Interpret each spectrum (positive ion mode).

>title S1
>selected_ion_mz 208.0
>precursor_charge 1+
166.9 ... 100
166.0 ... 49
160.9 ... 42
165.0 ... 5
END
Reads as inorganic or metal-containing ion. Elutes at 15.9 min.

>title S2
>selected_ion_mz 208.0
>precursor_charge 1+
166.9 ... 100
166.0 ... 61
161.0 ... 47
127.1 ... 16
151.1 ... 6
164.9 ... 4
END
Reads as inorganic or metal-containing ion. This scan alone may not settle the call. Elutes at 15.9 min.

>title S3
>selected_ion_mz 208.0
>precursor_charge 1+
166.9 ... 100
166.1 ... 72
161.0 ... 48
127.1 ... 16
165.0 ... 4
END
Reads as inorganic or metal-containing ion. This scan alone may not settle the call. Elutes at 16.0 min.

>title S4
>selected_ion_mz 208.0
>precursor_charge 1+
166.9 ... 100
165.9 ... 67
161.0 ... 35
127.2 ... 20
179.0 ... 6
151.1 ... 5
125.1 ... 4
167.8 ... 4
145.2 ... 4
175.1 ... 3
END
Reads as inorganic or metal-containing ion. This scan alone may not settle the call. Elutes at 16.0 min.

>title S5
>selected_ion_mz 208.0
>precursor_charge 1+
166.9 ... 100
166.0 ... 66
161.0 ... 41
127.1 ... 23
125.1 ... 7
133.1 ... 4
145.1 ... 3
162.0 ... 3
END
Reads as inorganic or metal-containing ion. This scan alone may not settle the call. Elutes at 16.0 min.

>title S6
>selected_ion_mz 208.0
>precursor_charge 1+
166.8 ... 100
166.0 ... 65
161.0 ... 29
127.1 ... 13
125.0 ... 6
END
Reads as inorganic or metal-containing ion. This scan alone may not settle the call. Elutes at 16.0 min.

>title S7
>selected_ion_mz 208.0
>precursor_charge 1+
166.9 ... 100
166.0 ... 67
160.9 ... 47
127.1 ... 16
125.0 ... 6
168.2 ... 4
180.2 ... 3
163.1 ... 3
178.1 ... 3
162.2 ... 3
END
Reads as inorganic or metal-containing ion. This scan alone may not settle the call. Elutes at 16.0 min.

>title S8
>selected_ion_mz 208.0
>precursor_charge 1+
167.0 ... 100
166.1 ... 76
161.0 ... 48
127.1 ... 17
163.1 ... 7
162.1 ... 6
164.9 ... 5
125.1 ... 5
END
Reads as inorganic or metal-containing ion. Elutes at 16.1 min.

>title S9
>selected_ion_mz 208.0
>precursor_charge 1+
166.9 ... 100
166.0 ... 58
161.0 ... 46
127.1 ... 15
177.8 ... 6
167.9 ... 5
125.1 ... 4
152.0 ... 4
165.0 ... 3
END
Reads as inorganic or metal-containing ion. This scan alone may not settle the call. Elutes at 16.1 min.

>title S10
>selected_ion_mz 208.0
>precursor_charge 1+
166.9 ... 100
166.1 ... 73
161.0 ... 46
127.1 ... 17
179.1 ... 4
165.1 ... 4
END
Reads as inorganic or metal-containing ion. Elutes at 16.1 min.

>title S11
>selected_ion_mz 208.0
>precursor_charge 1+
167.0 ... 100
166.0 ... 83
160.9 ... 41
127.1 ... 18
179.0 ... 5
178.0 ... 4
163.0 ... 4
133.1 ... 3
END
Reads as inorganic or metal-containing ion. This scan alone may not settle the call. Elutes at 16.1 min.

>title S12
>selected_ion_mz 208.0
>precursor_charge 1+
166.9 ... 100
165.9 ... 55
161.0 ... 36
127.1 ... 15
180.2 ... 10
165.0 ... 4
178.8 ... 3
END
Reads as inorganic or metal-containing ion. This scan alone may not settle the call. Elutes at 16.1 min.

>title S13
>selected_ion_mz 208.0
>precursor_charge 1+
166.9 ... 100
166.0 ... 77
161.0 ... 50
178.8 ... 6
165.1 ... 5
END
Reads as inorganic or metal-containing ion. This scan alone may not settle the call. Elutes at 16.1 min.

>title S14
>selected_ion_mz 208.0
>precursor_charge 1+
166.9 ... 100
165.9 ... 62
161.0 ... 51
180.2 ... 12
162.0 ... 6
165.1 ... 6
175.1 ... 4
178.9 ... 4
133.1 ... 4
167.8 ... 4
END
Reads as inorganic or metal-containing ion. This scan alone may not settle the call. Elutes at 16.2 min.

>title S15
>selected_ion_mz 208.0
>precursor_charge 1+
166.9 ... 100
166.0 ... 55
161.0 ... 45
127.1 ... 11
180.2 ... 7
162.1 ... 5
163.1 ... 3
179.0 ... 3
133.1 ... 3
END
Reads as inorganic or metal-containing ion. This scan alone may not settle the call. Elutes at 16.2 min.

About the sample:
Organism: Thalassiosira pseudonana
Mass spectrometer: Thermo Scientific LTQ FT Ultra
Preparation in this study: Extracts reconstituted in 90:10 water:acetonitrile; reverse-phase Synergi Fusion-RP column; LTQ FT Ultra, ESI positive, m/z 100-1000.
Run details: method: reverse phase LC, LTQ FT Ultra, ESI positive; extract: 90:10 water:acetonitrile
Title: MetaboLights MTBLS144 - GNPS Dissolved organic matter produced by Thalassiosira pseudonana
